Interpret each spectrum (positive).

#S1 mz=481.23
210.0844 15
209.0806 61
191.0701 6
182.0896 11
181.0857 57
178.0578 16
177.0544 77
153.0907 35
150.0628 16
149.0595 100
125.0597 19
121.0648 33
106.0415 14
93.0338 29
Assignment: Fragments with one fitting formula: 125.0597 C7H9O2+, 121.0648 C8H9O+, 93.0338 C6H5O+. Formula: undetermined. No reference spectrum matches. Retention time: 1.8 min.

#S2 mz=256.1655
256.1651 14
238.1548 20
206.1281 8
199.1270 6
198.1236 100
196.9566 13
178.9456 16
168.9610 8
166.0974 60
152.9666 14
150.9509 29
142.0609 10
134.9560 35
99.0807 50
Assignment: Fragments with one fitting formula: 166.0974 C8H12N3O+, 142.0609 C5H8N3O2+, 99.0807 C6H11O+. Formula: undetermined. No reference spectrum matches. Retention time: 1.7 min.

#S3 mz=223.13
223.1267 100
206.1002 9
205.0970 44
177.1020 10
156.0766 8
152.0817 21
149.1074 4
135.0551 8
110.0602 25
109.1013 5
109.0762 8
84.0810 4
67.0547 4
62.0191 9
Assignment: Fragments with one fitting formula: 156.0766 C6H10N3O2+, 152.0817 C7H10N3O+, 149.1074 C9H13N2+, 109.1013 C8H13+, 84.0810 C5H10N+, 67.0547 C5H7+. Formula: undetermined. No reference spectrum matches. Retention time: 2.1 min.

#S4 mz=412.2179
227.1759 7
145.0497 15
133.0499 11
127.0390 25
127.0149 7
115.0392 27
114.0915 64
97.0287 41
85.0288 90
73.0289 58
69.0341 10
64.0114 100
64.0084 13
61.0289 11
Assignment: Fragments with one fitting formula: 145.0497 C6H9O4+, 133.0499 C5H9O4+, 127.0390 C6H7O3+, 115.0392 C5H7O3+, 114.0915 C6H12NO+, 97.0287 C5H5O2+, 85.0288 C4H5O2+, 73.0289 C3H5O2+, 69.0341 C4H5O+, 61.0289 C2H5O2+. Formula: undetermined. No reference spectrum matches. Retention time: 1.9 min.

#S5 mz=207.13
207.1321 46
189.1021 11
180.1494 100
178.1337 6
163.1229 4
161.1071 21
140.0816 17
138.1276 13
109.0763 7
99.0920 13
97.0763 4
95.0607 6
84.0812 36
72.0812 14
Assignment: Formula: undetermined. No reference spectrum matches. Retention time: 1.7 min.

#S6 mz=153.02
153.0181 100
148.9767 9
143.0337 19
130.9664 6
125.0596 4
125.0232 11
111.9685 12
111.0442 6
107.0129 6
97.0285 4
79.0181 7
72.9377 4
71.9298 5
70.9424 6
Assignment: Fragments with one fitting formula: 125.0232 C6H5O3+, 97.0285 C5H5O2+, 79.0181 C5H3O+. Formula: undetermined. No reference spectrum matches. Retention time: 1.8 min.

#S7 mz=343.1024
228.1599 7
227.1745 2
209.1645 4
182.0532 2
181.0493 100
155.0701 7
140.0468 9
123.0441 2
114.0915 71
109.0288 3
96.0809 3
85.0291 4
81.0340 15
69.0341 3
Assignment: Fragments with one fitting formula: 114.0915 C6H12NO+, 81.0340 C5H5O+. Formula: undetermined. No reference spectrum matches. Retention time: 2.0 min.

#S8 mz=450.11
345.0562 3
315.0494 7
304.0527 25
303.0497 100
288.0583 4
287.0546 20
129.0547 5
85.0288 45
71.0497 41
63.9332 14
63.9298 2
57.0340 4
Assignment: Fragments with one fitting formula: 129.0547 C6H9O3+, 85.0288 C4H5O2+, 71.0497 C4H7O+. Formula: undetermined. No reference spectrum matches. Retention time: 2.2 min.

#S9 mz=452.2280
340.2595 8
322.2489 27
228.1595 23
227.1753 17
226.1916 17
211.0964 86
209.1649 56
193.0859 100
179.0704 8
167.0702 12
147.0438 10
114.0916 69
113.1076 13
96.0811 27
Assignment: Fragments with one fitting formula: 114.0916 C6H12NO+, 113.1076 C6H13N2+, 96.0811 C6H10N+. Formula: undetermined. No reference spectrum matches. Retention time: 1.9 min.

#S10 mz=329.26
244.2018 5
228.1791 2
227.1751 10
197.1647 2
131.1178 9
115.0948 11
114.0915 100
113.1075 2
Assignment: Fragments with one fitting formula: 131.1178 C6H15N2O+, 114.0915 C6H12NO+. Formula: undetermined. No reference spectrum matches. Retention time: 2.2 min.

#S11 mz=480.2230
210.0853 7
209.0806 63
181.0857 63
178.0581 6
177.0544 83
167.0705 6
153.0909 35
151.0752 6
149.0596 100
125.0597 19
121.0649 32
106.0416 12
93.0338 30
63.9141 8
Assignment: Fragments with one fitting formula: 125.0597 C7H9O2+, 121.0649 C8H9O+, 93.0338 C6H5O+. Formula: undetermined. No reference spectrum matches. Retention time: 1.8 min.

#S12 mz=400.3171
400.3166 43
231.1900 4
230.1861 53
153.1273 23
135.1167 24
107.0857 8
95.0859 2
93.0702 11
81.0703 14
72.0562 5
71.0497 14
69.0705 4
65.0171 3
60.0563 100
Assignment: Fragments with one fitting formula: 153.1273 C10H17O+, 107.0857 C8H11+, 93.0702 C7H9+, 81.0703 C6H9+, 71.0497 C4H7O+. Formula: undetermined. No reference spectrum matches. Retention time: 2.1 min.

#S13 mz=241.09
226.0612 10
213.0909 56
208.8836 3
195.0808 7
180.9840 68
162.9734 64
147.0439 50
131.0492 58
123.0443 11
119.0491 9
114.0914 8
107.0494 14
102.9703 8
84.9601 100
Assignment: Likely calcium adduct ion: CaC14H17O+. Retention time: 1.6 min.

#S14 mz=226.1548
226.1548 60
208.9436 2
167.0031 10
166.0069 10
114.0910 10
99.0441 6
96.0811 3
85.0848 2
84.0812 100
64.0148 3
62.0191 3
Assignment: Fragments with one fitting formula: 99.0441 C5H7O2+, 84.0812 C5H10N+. Formula: undetermined. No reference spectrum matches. Retention time: 1.7 min.

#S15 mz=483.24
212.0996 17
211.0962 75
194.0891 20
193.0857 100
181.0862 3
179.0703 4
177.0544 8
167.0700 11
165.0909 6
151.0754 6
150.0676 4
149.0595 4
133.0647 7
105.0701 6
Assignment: Tentative composition C24H36NO9+. The selected precursor is its M+1 isotope peak. Retention time: 2.0 min.

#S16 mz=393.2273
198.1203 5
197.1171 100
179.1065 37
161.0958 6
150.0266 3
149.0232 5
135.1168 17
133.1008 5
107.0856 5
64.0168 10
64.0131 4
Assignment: The ion at 197.1171 would be the monomer if this is a proton-bound dimer. Fragments with one fitting formula: 107.0856 C8H11+. Formula: undetermined. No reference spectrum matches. Retention time: 2.3 min.

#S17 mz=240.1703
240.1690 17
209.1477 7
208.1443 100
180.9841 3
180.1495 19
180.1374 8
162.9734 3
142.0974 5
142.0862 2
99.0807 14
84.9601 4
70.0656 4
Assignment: Fragments with one fitting formula: 99.0807 C6H11O+. Formula: undetermined. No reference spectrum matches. Retention time: 2.2 min.

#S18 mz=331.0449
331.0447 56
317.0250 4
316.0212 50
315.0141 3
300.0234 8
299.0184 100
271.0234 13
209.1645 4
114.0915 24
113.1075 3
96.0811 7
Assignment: Fragments with one fitting formula: 114.0915 C6H12NO+, 96.0811 C6H10N+. Formula: undetermined. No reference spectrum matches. Retention time: 2.3 min.

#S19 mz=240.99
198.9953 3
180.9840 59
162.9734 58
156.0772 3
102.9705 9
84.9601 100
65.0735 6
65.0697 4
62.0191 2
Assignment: Likely inorganic or metal-containing ion. Retention time: 1.7 min.

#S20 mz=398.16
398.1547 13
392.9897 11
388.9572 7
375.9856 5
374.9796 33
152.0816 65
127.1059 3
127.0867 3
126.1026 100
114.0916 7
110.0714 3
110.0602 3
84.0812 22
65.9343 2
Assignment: Fragments with one fitting formula: 152.0816 C7H10N3O+, 126.1026 C6H12N3+, 114.0916 C6H12NO+, 84.0812 C5H10N+. Formula: undetermined. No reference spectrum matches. Retention time: 2.2 min.

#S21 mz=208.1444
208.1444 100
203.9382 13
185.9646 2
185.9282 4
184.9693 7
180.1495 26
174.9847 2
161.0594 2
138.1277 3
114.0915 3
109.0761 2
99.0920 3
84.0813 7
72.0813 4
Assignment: Fragments with one fitting formula: 138.1277 C9H16N+, 114.0915 C6H12NO+, 109.0761 C6H9N2+, 99.0920 C5H11N2+, 84.0813 C5H10N+, 72.0813 C4H10N+. Formula: undetermined. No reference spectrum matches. Retention time: 1.8 min.

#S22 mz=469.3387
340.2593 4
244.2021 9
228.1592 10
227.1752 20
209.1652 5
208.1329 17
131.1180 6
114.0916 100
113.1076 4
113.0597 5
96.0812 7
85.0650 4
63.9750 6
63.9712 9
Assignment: Fragments with one fitting formula: 131.1180 C6H15N2O+, 114.0916 C6H12NO+, 113.0597 C6H9O2+, 96.0812 C6H10N+. Formula: undetermined. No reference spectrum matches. Retention time: 1.9 min.

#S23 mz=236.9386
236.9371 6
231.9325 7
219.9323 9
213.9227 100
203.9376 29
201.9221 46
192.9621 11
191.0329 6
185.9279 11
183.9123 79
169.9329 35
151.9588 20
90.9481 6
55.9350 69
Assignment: Likely inorganic or metal-containing ion. Retention time: 1.8 min.

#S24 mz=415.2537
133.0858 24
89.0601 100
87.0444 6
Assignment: Fragments with one fitting formula: 89.0601 C4H9O2+, 87.0444 C4H7O2+. Formula: undetermined. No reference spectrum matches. Retention time: 1.7 min.

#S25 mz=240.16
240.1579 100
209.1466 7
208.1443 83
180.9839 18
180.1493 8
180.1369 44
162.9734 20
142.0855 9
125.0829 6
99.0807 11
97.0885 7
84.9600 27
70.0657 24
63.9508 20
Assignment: Fragments with one fitting formula: 99.0807 C6H11O+, 70.0657 C4H8N+. Formula: undetermined. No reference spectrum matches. Retention time: 2.2 min.

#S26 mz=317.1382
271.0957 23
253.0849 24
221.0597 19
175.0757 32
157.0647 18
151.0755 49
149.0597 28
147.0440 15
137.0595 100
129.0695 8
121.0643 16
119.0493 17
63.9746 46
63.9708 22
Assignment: Fragments with one fitting formula: 129.0695 C10H9+. Formula: undetermined. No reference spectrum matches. Retention time: 1.7 min.

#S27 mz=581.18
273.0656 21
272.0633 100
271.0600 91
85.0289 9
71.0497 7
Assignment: Fragments with one fitting formula: 85.0289 C4H5O2+, 71.0497 C4H7O+. Formula: undetermined. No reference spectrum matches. Retention time: 2.1 min.

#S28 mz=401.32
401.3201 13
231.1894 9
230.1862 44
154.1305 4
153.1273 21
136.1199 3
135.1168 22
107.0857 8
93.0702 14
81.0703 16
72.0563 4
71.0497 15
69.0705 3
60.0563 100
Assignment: Fragments with one fitting formula: 153.1273 C10H17O+, 107.0857 C8H11+, 93.0702 C7H9+, 81.0703 C6H9+, 71.0497 C4H7O+. Formula: undetermined. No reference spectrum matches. Retention time: 2.1 min.

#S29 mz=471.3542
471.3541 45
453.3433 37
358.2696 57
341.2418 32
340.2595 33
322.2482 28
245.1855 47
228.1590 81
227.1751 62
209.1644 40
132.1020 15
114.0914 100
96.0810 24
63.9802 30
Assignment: Fragments with one fitting formula: 132.1020 C6H14NO2+, 114.0914 C6H12NO+, 96.0810 C6H10N+. Formula: undetermined. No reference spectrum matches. Retention time: 1.7 min.

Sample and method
Organism or sample type: Euphorbiaceae
Acquired on: Q-Exactive Plus
Preparation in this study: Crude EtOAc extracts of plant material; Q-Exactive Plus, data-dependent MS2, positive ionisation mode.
Sample metadata: extract: ethyl acetate; material: plant crude extract; method: Q-Exactive Plus, ddMS2, positive mode; setting: New Caledonia
Project: New Caledonian Euphorbiaceae part1
